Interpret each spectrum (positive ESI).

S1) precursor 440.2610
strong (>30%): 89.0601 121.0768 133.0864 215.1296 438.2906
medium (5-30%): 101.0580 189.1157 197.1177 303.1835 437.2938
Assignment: Small ions: 133.0864 C6H13O3+, 89.0601 C4H9O2+. Often a marker: 133.0864 (polyethylene glycol unit), 89.0601 (polyethylene glycol unit); isomers are possible. No formula scored well. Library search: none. Elutes at 229 s.

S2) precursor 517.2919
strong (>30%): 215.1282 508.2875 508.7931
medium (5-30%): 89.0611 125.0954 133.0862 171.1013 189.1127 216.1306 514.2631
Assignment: Small ions: 171.1013 C9H15O3+, 133.0862 C6H13O3+. No formula scored well. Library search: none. Elutes at 234 s.

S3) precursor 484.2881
strong (>30%): 89.0603 [C4H9O2+] 133.0862 [C6H13O3+] 215.1283 [C11H19O4+] 481.7503
medium (5-30%): 121.0746 171.1009 [C9H15O3+] 177.1114 [C8H17O4+] 216.1297 303.1798 [C15H27O6+] 481.2463
Assignment: Tentative composition C25H42NO8+. A better scan would help confirm this. (p = 0.74). Elutes at 232 s.

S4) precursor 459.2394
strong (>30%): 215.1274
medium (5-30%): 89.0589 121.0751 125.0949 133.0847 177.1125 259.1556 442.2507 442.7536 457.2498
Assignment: Tentative composition C26H35O7+. A better scan would help confirm this. Elutes at 230 s.

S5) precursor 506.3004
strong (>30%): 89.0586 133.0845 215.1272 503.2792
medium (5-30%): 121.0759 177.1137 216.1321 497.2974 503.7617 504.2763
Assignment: Small ions: 121.0759 C7H9N2+. No formula scored well. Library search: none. Elutes at 234 s.

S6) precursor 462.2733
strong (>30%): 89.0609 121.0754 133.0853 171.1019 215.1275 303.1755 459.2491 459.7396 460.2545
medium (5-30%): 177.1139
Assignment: Small ions: 171.1019 C9H15O3+, 121.0754 C7H9N2+. No formula scored well. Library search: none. Elutes at 231 s.

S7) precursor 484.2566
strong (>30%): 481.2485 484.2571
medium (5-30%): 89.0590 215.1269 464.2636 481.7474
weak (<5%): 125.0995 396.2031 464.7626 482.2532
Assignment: Small ions: 89.0590 C4H9O2+. Often a marker: 89.0590 (polyethylene glycol unit); isomers are possible. No formula scored well. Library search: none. Elutes at 230 s.

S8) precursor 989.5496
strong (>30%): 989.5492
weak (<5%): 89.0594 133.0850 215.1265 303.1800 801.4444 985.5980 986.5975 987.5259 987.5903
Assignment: Tentative composition C46H85O22+. This ion alone may not settle the call. Elutes at 232 s.

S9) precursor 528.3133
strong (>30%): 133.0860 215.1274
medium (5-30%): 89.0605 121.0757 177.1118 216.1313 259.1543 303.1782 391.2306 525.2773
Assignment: Small ions: 133.0860 C6H13O3+, 121.0757 C7H9N2+. Often a marker: 133.0860 (polyethylene glycol unit); isomers are possible. No formula scored well. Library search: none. Elutes at 236 s.

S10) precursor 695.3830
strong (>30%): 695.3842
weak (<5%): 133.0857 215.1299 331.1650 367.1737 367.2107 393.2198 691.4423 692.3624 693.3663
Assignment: Composition C31H60NaO15+; not identified further. This ion alone may not settle the call. Elutes at 230 s.

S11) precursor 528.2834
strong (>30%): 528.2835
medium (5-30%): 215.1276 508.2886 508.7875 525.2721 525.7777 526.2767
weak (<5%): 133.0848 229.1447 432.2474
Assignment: No formula scored well. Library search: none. Elutes at 234 s.

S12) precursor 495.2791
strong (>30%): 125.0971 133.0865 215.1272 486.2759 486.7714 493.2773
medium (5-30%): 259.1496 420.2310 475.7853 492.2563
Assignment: Tentative composition C23H43O11+. A better scan would help confirm this. Much of the strong signal is not assigned to this ion. Elutes at 232 s.

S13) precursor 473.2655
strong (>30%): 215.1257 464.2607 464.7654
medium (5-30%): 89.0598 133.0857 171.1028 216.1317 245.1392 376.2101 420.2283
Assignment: Small ions: 133.0857 C6H13O3+, 89.0598 C4H9O2+. Often a marker: 133.0857 (polyethylene glycol unit), 89.0598 (polyethylene glycol unit); isomers are possible. No formula scored well. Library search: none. Elutes at 231 s.

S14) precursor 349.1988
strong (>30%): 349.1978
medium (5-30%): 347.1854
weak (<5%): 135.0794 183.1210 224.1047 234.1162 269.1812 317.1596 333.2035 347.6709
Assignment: Tentative composition C18H30NaO5+. A better scan would help confirm this. Elutes at 234 s.

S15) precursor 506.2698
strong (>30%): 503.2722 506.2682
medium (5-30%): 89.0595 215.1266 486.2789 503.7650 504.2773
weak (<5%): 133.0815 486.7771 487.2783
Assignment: Small ions: 89.0595 C4H9O2+. No formula scored well. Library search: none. Elutes at 232 s.
